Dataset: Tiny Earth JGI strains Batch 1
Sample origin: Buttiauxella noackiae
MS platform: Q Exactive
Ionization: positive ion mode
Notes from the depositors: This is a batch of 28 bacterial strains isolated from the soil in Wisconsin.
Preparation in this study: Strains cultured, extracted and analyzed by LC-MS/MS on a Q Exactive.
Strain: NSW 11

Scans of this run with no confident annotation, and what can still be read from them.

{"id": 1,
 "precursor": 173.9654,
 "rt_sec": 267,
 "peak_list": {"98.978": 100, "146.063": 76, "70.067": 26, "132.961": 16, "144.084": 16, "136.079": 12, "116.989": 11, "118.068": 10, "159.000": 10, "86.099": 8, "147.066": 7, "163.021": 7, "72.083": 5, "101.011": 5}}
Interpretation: Reads as chromium adduct ion (CrC3H7N2OCl+).

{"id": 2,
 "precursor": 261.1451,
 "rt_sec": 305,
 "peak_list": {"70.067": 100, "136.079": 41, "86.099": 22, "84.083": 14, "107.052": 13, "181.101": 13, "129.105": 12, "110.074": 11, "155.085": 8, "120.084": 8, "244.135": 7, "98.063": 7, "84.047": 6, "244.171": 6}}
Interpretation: Ion C11H21N2O5+, likely [M+H]+ of C11H20N2O5; structure open. Some main peaks are unassigned, so the spectrum may be mixed.

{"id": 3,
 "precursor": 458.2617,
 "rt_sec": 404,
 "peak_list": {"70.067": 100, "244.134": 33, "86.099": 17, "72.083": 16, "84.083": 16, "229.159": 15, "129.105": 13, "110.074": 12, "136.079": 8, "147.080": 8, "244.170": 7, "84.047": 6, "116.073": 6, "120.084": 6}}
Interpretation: Composition C20H36N5O7+; not identified further. Another ion of the same compound would help confirm this. Some main peaks are unassigned, so the spectrum may be mixed.

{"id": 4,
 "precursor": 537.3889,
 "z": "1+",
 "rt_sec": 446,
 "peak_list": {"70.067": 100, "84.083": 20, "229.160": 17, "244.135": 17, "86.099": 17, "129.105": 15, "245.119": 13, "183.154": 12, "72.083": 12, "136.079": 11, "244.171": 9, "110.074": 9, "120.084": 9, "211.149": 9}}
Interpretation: Best ion formula, uncertain: C30H53N2O6+. The call may need more than this one scan. Some main peaks are unassigned, so the spectrum may be mixed.

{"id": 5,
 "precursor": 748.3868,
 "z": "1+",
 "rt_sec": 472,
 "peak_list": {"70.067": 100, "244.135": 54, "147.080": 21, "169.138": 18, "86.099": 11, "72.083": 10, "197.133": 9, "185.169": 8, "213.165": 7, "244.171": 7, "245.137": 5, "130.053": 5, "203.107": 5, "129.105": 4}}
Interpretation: Best ion formula, uncertain: C35H54N7O11+. A better scan would help confirm this. Some main peaks are unassigned, so the spectrum may be mixed.

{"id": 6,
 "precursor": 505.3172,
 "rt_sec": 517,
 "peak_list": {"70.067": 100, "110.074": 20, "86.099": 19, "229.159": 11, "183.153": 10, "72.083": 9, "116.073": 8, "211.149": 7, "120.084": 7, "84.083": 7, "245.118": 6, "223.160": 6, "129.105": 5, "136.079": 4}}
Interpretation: Best ion formula, uncertain: C29H45O7+. The call may need more than this one scan. Some main peaks are unassigned, so the spectrum may be mixed.

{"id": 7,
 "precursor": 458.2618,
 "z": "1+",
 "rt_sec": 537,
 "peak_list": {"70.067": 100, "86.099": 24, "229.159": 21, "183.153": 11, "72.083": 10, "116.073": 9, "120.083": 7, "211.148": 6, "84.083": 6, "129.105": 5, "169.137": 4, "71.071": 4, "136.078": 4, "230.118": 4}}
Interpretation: Composition C20H36N5O7+; not identified further. Another ion of the same compound would help confirm this. Some main peaks are unassigned, so the spectrum may be mixed.

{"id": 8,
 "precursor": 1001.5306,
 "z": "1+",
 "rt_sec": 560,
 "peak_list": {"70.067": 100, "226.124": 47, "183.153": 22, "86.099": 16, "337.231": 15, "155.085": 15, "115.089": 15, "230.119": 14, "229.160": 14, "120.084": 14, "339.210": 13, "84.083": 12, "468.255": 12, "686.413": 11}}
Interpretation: Best ion formula, uncertain: C47H73N10O14+. A better scan would help confirm this.

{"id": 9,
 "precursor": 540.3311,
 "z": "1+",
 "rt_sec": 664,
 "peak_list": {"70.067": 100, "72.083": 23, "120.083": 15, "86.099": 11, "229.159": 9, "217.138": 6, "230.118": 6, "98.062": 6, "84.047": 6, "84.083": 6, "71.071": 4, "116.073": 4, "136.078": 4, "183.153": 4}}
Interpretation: Best ion formula, uncertain: C28H42N7O4+. Some main peaks are unassigned, so the spectrum may be mixed.

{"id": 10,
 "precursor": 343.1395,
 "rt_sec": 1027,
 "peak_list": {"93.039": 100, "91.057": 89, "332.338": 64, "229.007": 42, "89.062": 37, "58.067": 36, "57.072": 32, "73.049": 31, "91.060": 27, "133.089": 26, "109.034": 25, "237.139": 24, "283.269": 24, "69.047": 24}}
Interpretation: Best ion formula, uncertain: C16H23O8+. Some main peaks are unassigned, so the spectrum may be mixed.

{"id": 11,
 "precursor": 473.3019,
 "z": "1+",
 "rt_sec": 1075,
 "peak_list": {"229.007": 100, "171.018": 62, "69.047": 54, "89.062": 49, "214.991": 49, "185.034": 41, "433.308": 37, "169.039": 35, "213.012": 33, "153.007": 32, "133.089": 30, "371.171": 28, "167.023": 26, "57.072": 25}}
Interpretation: Best ion formula, uncertain: C23H47NaO6P+.

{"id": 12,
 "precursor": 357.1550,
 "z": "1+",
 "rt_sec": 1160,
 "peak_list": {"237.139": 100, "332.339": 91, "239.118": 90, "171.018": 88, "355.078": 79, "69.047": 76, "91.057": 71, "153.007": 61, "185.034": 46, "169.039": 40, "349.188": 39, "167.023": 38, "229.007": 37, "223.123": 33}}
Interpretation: Reads as calcium adduct ion (CaC11H29N2O8+).

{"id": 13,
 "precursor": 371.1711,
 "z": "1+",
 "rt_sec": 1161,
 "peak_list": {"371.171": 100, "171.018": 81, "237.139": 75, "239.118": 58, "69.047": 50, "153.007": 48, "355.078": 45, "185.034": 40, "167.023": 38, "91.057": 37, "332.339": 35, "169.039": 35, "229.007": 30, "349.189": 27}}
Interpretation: Reads as calcium adduct ion (CaC12H31N2O8+).

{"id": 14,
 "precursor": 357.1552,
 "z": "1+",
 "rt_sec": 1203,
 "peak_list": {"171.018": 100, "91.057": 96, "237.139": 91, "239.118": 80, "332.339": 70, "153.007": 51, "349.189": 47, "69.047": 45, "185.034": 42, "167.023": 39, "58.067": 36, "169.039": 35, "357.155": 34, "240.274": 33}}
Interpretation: Reads as calcium adduct ion (CaC11H29N2O8+).

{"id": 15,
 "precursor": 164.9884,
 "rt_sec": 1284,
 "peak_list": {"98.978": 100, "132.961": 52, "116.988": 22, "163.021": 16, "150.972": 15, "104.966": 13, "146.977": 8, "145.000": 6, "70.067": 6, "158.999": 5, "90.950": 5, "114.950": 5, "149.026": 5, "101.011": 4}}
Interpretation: Reads as inorganic or metal-containing ion.

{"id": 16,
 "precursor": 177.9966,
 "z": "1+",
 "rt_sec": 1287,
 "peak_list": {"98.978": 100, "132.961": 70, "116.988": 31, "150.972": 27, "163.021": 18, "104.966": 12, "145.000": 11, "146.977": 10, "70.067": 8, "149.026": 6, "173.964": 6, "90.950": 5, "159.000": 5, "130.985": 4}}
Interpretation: Reads as inorganic or metal-containing ion.

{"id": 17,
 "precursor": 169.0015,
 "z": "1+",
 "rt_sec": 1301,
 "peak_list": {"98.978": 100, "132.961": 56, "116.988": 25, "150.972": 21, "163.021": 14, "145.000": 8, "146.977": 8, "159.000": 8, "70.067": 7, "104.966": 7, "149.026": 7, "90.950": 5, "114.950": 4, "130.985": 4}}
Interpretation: Reads as chromium adduct ion (CrC5H11NS+).

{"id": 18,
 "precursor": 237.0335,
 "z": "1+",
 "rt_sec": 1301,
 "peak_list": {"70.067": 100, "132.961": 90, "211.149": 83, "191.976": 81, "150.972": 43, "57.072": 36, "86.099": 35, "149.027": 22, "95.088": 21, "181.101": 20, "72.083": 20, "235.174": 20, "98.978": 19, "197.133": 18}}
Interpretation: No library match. Formula: undetermined. Mass differences fit C2H7N to 191.976.

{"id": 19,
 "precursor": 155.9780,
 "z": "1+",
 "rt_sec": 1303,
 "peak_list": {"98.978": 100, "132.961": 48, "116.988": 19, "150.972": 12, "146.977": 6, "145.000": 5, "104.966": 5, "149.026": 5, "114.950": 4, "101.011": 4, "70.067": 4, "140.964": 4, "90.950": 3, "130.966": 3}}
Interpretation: Reads as inorganic or metal-containing ion.

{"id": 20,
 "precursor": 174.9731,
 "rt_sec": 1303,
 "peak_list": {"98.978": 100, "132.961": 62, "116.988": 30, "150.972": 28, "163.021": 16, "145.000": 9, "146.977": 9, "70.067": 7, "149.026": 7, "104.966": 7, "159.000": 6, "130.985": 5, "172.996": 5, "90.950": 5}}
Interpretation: Reads as chromium adduct ion (CrC3H8N2OCl+).

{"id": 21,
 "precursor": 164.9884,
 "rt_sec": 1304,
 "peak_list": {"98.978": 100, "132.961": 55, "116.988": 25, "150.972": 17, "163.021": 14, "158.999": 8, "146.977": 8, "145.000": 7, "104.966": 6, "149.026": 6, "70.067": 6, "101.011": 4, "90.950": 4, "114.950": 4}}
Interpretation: Reads as inorganic or metal-containing ion.

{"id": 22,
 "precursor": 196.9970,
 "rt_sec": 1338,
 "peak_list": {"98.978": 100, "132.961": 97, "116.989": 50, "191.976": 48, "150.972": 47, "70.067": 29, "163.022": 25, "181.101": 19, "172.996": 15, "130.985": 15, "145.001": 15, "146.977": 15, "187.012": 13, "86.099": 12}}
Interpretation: Reads as chromium adduct ion (CrC6H11NOS+).

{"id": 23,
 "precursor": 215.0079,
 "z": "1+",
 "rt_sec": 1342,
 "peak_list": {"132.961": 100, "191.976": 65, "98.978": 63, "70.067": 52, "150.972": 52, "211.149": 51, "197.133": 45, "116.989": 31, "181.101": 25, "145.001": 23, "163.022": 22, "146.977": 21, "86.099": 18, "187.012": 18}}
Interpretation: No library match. Formula: undetermined. Mass differences fit CO to 187.012.

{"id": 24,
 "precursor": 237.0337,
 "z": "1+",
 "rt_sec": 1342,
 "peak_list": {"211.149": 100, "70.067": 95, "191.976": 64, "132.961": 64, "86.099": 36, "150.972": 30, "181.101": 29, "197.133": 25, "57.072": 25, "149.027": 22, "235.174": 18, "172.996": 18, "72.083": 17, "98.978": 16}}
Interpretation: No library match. Formula: undetermined. Mass differences fit C2H7N to 191.976.

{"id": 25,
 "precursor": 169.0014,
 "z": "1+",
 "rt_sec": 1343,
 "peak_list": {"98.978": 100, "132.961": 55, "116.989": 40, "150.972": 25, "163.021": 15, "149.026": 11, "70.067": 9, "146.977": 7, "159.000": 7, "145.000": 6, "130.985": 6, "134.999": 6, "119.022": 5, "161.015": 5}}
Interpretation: Reads as chromium adduct ion (CrC5H11NS+).

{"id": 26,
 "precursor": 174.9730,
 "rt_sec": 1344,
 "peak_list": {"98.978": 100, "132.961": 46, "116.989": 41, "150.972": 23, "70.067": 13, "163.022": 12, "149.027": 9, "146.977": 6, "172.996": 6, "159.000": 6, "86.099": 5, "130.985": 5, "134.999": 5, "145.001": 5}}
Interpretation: Reads as chromium adduct ion (CrC3H8N2OCl+).

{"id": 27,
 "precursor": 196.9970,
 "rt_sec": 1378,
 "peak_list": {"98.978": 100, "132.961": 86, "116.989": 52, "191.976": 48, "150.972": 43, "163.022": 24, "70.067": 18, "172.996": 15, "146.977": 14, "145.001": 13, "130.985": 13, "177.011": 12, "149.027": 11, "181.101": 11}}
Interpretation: Reads as chromium adduct ion (CrC6H11NOS+).
